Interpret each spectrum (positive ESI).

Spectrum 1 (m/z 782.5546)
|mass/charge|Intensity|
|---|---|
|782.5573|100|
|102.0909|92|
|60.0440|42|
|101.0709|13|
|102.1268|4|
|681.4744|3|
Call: Low-mass fragments fit 101.0709 C4H9N2O+, 60.0440 C2H6NO+. No formula scored well. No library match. RT = 7.2 min

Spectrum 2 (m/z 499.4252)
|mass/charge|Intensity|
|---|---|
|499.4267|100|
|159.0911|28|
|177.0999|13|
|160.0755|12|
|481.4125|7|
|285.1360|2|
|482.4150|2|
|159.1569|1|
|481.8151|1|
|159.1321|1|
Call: [M+H]+ of C32H54N2O2; probably N-behenoyl-5-hydroxytryptamide, CCCCCCCCCCCCCCCCCCCCCC(=O)NCCc1c[nH]c2ccc(O)cc12 or a near isomer. Likely class: Indoles and derivatives. RT = 7.2 min.
Possible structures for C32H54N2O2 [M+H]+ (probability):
N-behenoyl-5-hydroxytryptamide, CCCCCCCCCCCCCCCCCCCCCC(=O)NCCc1c[nH]c2ccc(O)cc12, p=73%
none of these, p=27%
Peaks:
159.0911 = C10H11N2+
160.0755 = C10H10NO+
481.4125 = C32H53N2O+ loss of H2O
499.4267 = C32H55N2O2+ (precursor)

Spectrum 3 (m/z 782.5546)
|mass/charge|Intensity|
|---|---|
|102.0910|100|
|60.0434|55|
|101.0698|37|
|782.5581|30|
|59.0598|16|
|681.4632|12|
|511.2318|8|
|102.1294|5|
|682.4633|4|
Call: Low-mass fragments fit 101.0698 C4H9N2O+, 60.0434 C2H6NO+, 59.0598 C2H7N2+. No formula scored well. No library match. RT = 7.2 min

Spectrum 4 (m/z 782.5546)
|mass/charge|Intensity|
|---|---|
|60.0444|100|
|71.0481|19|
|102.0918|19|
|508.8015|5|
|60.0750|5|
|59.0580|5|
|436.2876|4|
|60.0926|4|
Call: Low-mass fragments fit 102.0918 C5H12NO+, 60.0444 C2H6NO+. No formula scored well. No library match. RT = 7.2 min

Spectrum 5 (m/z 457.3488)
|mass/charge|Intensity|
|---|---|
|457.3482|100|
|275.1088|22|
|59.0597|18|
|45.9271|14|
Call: Best ion formula, uncertain: C24H50NaO6+. A better scan would help confirm this. RT = 7.2 min

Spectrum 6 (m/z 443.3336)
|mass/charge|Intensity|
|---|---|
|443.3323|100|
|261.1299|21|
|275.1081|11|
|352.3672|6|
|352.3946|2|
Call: Best ion formula, uncertain: C23H48NaO6+. RT = 7.3 min.
Possible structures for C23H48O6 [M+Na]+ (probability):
2-[2-[2-[2-(2-tridecoxyethoxy)ethoxy]ethoxy]ethoxy]ethanol, CCCCCCCCCCCCCOCCOCCOCCOCCOCCO, p=28%
none of these, p=72%
Peaks:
261.1299 = C10H22NaO6+
443.3323 = C23H48NaO6+ (precursor)

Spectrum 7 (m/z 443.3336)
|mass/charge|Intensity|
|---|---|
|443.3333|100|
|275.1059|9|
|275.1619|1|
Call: Best ion formula, uncertain: C23H48NaO6+. A better scan would help confirm this. RT = 7.3 min

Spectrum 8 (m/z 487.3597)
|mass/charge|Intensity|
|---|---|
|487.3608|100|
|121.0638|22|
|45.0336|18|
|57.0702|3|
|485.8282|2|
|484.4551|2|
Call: Best ion formula, uncertain: C25H52NaO7+. A better scan would help confirm this. RT = 7.3 min.
Possible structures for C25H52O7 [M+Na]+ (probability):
CCCCCCCCCCCCCOCCOCCOCCOCCOCCOCCO, p=27%
CC(C)CCCCCCCCCCOCCOCCOCCOCCOCCOCCO, p=3%
none of these, p=70%
Peaks:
45.0336 = C2H5O+
57.0702 = C4H9+
121.0638 = C8H9O+
487.3608 = C25H52NaO7+ (precursor)

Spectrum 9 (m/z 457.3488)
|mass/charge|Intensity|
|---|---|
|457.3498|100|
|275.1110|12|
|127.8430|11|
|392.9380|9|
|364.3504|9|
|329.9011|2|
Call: Best ion formula, uncertain: C24H50NaO6+. A better scan would help confirm this. RT = 7.3 min

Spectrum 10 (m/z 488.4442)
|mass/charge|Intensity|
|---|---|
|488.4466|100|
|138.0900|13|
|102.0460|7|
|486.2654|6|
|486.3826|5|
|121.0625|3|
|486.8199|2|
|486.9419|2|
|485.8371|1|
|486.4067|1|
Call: Tentatively N-Tetracosanoyltyramine, CCCCCCCCCCCCCCCCCCCCCCCC(=O)NCCc1ccc(O)cc1 or a related isomer (C32H57NO2, [M+H]+). Likely class: Phenols. A better scan would help confirm this. RT = 7.3 min.
Possible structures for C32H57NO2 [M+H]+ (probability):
N-Tetracosanoyltyramine, CCCCCCCCCCCCCCCCCCCCCCCC(=O)NCCc1ccc(O)cc1, p=64%
none of these, p=36%
Peaks:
102.0460 = C8H6+•
138.0900 = C8H12NO+
488.4466 = C32H58NO2+ (precursor)

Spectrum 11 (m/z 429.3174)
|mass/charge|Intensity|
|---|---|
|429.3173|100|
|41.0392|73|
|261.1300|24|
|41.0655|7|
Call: Tentatively Laureth-5, CCCCCCCCCCCCOCCOCCOCCOCCOCCO or a related isomer (C22H46O6, [M+Na]+). RT = 7.3 min.
Possible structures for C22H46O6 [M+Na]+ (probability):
Laureth-5, CCCCCCCCCCCCOCCOCCOCCOCCOCCO, p=46%
none of these, p=54%
Peaks:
41.0392 = C3H5+
261.1300 = C10H22NaO6+
429.3173 = C22H46NaO6+ (precursor)

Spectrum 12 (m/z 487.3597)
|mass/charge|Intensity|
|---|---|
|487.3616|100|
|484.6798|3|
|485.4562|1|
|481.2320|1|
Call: Best ion formula, uncertain: C25H52NaO7+. A better scan would help confirm this. RT = 7.4 min

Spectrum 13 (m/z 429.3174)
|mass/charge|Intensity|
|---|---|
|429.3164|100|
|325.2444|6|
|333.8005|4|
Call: Best ion formula, uncertain: C22H46NaO6+. A better scan would help confirm this. RT = 7.4 min

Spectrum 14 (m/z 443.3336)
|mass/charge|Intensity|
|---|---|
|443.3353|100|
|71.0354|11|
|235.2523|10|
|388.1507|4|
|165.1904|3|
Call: Best ion formula, uncertain: C23H48NaO6+. A better scan would help confirm this. RT = 7.5 min

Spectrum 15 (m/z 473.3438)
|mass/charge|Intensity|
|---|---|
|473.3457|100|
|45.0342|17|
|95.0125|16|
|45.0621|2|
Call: Tentatively Hexaethylene glycol monododecyl ether, CCCCCCCCCCCCOCCOCCOCCOCCOCCOCCO or a related isomer (C24H50O7, [M+Na]+). A better scan would help confirm this. RT = 7.5 min.
Possible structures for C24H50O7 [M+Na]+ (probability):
Hexaethylene glycol monododecyl ether, CCCCCCCCCCCCOCCOCCOCCOCCOCCOCCO, p=64%
none of these, p=36%
Peaks:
45.0342 = C2H5O+
95.0125 = C5H3O2+
473.3457 = C24H50NaO7+ (precursor)

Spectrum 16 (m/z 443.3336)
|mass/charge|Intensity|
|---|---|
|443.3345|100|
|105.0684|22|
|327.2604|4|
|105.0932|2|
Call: Best ion formula, uncertain: C23H48NaO6+. A better scan would help confirm this. RT = 7.6 min.
Possible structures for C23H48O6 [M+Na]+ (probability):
2-[2-[2-[2-(2-tridecoxyethoxy)ethoxy]ethoxy]ethoxy]ethanol, CCCCCCCCCCCCCOCCOCCOCCOCCOCCO, p=11%
CC(C)CCCCCCCCCCOCCOCCOCCOCCOCCO, p=3%
none of these, p=86%

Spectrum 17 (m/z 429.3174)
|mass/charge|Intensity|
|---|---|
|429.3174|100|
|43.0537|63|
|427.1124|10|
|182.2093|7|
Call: Likely formula C22H46O6 ([M+Na]+, ion C22H46NaO6+). A better scan would help confirm this. RT = 7.6 min.
Possible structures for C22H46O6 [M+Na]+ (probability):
Laureth-5, CCCCCCCCCCCCOCCOCCOCCOCCOCCO, p=16%
CCCCCCCCCCC(C)OCCOCCOCCOCCOCCO, p=7%
CCCCCCCCC(C)CCOCCOCCOCCOCCOCCO, p=3%
none of these, p=74%
Peaks:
43.0537 = C3H7+
429.3174 = C22H46NaO6+ (precursor)

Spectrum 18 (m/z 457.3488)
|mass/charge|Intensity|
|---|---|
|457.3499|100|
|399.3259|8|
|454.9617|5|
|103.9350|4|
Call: Best ion formula, uncertain: C24H50NaO6+. A better scan would help confirm this. RT = 7.6 min

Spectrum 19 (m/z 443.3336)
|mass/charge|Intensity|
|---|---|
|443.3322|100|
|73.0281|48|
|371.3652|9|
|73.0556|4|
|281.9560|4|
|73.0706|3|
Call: Best ion formula, uncertain: C23H48NaO6+. A better scan would help confirm this. RT = 7.6 min.
Possible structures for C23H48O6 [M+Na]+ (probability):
2-[2-[2-[2-(2-tridecoxyethoxy)ethoxy]ethoxy]ethoxy]ethanol, CCCCCCCCCCCCCOCCOCCOCCOCCOCCO, p=18%
none of these, p=82%
Peaks:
73.0281 = C3H5O2+
443.3322 = C23H48NaO6+ (precursor)

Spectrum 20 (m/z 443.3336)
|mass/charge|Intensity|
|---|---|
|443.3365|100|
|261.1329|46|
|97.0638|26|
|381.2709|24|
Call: Best ion formula, uncertain: C23H48NaO6+. A better scan would help confirm this. RT = 7.7 min

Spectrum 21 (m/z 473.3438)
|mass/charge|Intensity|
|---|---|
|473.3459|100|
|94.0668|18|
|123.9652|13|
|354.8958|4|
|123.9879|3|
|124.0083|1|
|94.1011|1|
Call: Best ion formula, uncertain: C24H50NaO7+. A better scan would help confirm this. RT = 7.7 min

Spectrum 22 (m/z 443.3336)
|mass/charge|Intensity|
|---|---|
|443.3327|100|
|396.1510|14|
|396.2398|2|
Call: Best ion formula, uncertain: C23H48NaO6+. A better scan would help confirm this. RT = 7.7 min

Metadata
Organism or sample type: Thapsia garganica
Preparation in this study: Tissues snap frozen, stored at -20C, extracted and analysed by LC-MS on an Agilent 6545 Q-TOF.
Data set: Thapsia Chemical Defense
